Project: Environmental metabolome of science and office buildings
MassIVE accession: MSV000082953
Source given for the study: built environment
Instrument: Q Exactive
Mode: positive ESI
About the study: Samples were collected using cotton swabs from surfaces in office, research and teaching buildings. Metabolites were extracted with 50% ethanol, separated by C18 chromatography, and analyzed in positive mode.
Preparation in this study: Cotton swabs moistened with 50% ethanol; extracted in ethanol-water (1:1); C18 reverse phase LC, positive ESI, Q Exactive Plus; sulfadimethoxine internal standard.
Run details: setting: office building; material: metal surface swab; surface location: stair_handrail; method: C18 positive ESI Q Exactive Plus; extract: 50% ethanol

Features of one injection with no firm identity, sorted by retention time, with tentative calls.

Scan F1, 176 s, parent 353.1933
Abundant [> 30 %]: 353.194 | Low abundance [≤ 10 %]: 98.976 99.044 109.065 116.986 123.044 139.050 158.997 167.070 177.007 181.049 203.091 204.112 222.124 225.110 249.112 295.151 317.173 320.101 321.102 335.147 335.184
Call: Ion C17H30NaO6+, likely [M+Na]+ of C17H30O6; structure open.

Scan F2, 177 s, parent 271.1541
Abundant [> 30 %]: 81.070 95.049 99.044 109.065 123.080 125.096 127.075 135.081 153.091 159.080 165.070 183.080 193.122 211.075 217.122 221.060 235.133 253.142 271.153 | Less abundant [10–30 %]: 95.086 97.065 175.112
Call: Ion C14H23O5+, likely [M+H]+ of C14H22O5; structure open. This scan alone may not settle the call. Estimated probability 0.76.
Peak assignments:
- 271.153 C14H23O5+ (precursor)
- 235.133 C14H19O3+ loss of 2 H2O
- 217.122 C14H17O2+ loss of 3 H2O
- 193.122 C12H17O2+ loss of C2H6O3
- 183.080 C13H11O+ loss of CH12O4
- 175.112 C12H15O+ loss of C2H8O4
- 159.080 C11H11O+
- 153.091 C9H13O2+
- 135.081 C9H11O+
- 127.075 C7H11O2+
- 125.096 C8H13O+
- 123.080 C8H11O+
- 109.065 C7H9O+
- 99.044 C5H7O2+
- 97.065 C6H9O+
- 95.086 C7H11+
- 95.049 C6H7O+
- 81.070 C6H9+

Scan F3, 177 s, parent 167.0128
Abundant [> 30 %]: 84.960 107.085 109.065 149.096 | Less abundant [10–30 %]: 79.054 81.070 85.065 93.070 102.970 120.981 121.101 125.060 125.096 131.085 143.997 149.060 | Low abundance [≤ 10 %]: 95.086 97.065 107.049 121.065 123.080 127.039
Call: Reads as calcium adduct ion (CaC5H7N2O2+). Estimated probability 0.54.

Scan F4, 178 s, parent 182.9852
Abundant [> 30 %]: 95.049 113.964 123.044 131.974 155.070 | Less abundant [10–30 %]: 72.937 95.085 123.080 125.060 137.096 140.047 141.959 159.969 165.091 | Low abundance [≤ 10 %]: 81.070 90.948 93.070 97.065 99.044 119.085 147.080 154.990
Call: Reads as iron adduct ion (FeC5H7N2O2+). This scan alone may not settle the call. Estimated probability 0.86.

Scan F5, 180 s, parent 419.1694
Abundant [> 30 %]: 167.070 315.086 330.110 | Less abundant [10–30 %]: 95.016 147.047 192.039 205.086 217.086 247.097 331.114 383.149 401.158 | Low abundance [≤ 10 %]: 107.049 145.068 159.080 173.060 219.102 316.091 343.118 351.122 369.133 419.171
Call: [M+H]+ of C22H26O8; probably syringaresinol, COc1cc(C2OCC3C(c4cc(OC)c(O)c(OC)c4)OCC23)cc(OC)c1O or a near isomer. Estimated probability 0.79.
Peak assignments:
- 419.171 C22H27O8+ (precursor)
- 401.158 C22H25O7+ loss of H2O
- 383.149 C22H23O6+ loss of 2 H2O
- 369.133 C21H21O6+ loss of CH6O2
- 351.122 C21H19O5+ loss of CH8O3
- 343.118 C19H19O6+ loss of C3H8O2
- 330.110 C18H18O6+•
- 315.086 C17H15O6+
- 247.097 C14H15O4+
- 219.102 C13H15O3+
- 217.086 C13H13O3+
- 205.086 C12H13O3+
- 173.060 C11H9O2+
- 167.070 C9H11O3+
- 159.080 C11H11O+
- 107.049 C7H7O+
Chance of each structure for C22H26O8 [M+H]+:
- syringaresinol, COc1cc(C2OCC3C(c4cc(OC)c(O)c(OC)c4)OCC23)cc(OC)c1O, p=43%
- none of these, p=57%

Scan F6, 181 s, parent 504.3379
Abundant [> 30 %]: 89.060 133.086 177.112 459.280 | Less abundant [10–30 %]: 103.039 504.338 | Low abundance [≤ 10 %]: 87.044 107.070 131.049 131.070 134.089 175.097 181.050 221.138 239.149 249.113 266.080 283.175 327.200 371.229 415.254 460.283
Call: [M+NH4]+ of C22H46O11; best candidate, uncertain: CCOCCOCCOCCOCCOCCOCCOCCOCCOCCOCCO. Estimated probability 0.63.
Peak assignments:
- 504.338 C22H50NO11+ (precursor)
- 459.280 C20H43O11+ loss of C2H7N
- 221.138 C10H21O5+
- 181.050 C9H9O4+
- 177.112 C8H17O4+
- 133.086 C6H13O3+
- 131.070 C6H11O3+
- 103.039 C4H7O3+
- 89.060 C4H9O2+
- 87.044 C4H7O2+
Chance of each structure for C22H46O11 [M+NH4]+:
- CCOCCOCCOCCOCCOCCOCCOCCOCCOCCOCCO, p=63%
- OCCOCCOCCOCCOCCCCOCCOCCOCCOCCOCCO, p=3%
- none of these, p=34%

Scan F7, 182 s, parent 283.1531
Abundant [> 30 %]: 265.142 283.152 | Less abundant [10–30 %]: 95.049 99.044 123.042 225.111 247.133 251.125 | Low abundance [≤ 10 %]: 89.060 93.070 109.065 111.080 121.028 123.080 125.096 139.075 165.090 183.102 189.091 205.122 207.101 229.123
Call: Losses from the precursor: H2O to 265.142, 2 H2O to 247.133, 3 H2O to 229.123. By mass alone: 125.096 C8H13O+, 123.080 C8H11O+, 111.080 C7H11O+, 109.065 C7H9O+, 99.044 C5H7O2+, 95.049 C6H7O+, 93.070 C7H9+, 89.060 C4H9O2+.

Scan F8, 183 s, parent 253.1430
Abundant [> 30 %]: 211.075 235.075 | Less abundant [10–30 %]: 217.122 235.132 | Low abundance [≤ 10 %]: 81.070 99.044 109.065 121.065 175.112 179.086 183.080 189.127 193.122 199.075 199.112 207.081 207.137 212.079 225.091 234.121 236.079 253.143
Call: Ion formula C14H21O4+; adduct and structure open. This scan alone may not settle the call. Some main peaks are unassigned, so the spectrum may be mixed.

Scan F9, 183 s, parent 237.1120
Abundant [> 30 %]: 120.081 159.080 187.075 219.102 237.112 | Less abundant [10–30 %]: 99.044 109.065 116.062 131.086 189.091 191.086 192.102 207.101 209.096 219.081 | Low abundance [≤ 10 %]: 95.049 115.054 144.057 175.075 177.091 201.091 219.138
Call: Losses from the precursor: H2O to 219.102, CH2O to 207.101. By mass alone: 131.086 C10H11+, 120.081 C8H10N+, 115.054 C9H7+, 109.065 C7H9O+, 99.044 C5H7O2+, 95.049 C6H7O+.

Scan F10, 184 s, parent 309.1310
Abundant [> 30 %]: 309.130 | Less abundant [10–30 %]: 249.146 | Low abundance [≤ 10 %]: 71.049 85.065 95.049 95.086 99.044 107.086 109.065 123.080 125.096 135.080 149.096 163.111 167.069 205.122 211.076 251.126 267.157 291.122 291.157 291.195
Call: Ion C14H22NaO6+, likely [M+Na]+ of C14H22O6; structure open. Estimated probability 0.74.
Peak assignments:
- 309.130 C14H22NaO6+ (precursor)
- 251.126 C12H20NaO4+ loss of C2H2O2
- 205.122 C13H17O2+
- 167.069 C9H11O3+
- 163.111 C11H15O+
- 149.096 C10H13O+
- 135.080 C9H11O+
- 125.096 C8H13O+
- 123.080 C8H11O+
- 109.065 C7H9O+
- 107.086 C8H11+
- 99.044 C5H7O2+
- 95.086 C7H11+
- 95.049 C6H7O+
- 85.065 C5H9O+
- 71.049 C4H7O+

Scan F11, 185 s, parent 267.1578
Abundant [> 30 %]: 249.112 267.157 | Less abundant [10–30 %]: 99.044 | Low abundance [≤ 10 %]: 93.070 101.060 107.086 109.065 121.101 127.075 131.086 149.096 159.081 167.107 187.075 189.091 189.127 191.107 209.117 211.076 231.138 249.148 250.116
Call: Losses from the precursor: H2O to 249.148, 2 H2O to 231.138. By mass alone: 149.096 C10H13O+, 131.086 C10H11+, 127.075 C7H11O2+, 121.101 C9H13+, 109.065 C7H9O+, 107.086 C8H11+, 101.060 C5H9O2+, 99.044 C5H7O2+, 93.070 C7H9+.

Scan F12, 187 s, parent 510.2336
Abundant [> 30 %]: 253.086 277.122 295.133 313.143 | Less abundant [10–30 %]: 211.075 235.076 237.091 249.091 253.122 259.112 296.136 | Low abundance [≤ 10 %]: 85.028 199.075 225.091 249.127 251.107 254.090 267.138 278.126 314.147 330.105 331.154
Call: Ion C25H36NO10+, likely [M+NH4]+ of C25H32O10; structure open. Estimated probability 1.00.
Peak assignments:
- 313.143 C19H21O4+
- 277.122 C19H17O2+
- 267.138 C18H19O2+
- 259.112 C19H15O+
- 253.122 C17H17O2+
- 253.086 C16H13O3+
- 251.107 C17H15O2+
- 249.127 C18H17O+
- 249.091 C17H13O2+
- 237.091 C16H13O2+
- 235.076 C16H11O2+
- 225.091 C15H13O2+
- 211.075 C14H11O2+
- 199.075 C13H11O2+
- 85.028 C4H5O2+

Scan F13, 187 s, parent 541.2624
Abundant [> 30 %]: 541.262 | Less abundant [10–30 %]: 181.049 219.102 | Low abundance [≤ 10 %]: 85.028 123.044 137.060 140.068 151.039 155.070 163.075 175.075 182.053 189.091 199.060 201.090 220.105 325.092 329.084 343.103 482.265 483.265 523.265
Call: By mass alone: 137.060 C8H9O2+, 123.044 C7H7O2+.

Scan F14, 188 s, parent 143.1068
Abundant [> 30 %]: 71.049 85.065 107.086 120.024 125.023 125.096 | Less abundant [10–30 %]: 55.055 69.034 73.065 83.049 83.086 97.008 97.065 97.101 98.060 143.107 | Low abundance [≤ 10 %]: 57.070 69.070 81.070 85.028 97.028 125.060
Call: Ion formula C8H15O2+; adduct and structure open. Estimated probability 1.00.
Peak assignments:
- 143.107 C8H15O2+ (precursor)
- 125.096 C8H13O+ loss of H2O
- 107.086 C8H11+ loss of 2 H2O
- 97.101 C7H13+ loss of CH2O2
- 97.065 C6H9O+ loss of C2H6O
- 85.065 C5H9O+ loss of C3H6O
- 85.028 C4H5O2+ loss of C4H10
- 83.086 C6H11+ loss of C2H4O2
- 83.049 C5H7O+ loss of C3H8O
- 81.070 C6H9+ loss of C2H6O2
- 73.065 C4H9O+ loss of C4H6O
- 71.049 C4H7O+ loss of C4H8O
- 69.070 C5H9+ loss of C3H6O2
- 69.034 C4H5O+ loss of C4H10O
- 57.070 C4H9+ loss of C4H6O2
- 55.055 C4H7+ loss of C4H8O2

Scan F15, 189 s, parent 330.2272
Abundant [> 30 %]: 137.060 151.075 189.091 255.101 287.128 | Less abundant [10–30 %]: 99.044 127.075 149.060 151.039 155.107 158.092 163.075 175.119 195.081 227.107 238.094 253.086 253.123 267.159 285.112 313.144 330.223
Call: Tentative composition C17H32NO5+. Estimated probability 0.67.
Peak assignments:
- 267.159 C15H23O4+ loss of C2H9NO
- 163.075 C10H11O2+
- 155.107 C9H15O2+
- 151.075 C9H11O2+
- 151.039 C8H7O3+
- 149.060 C9H9O2+
- 137.060 C8H9O2+
- 127.075 C7H11O2+
- 99.044 C5H7O2+
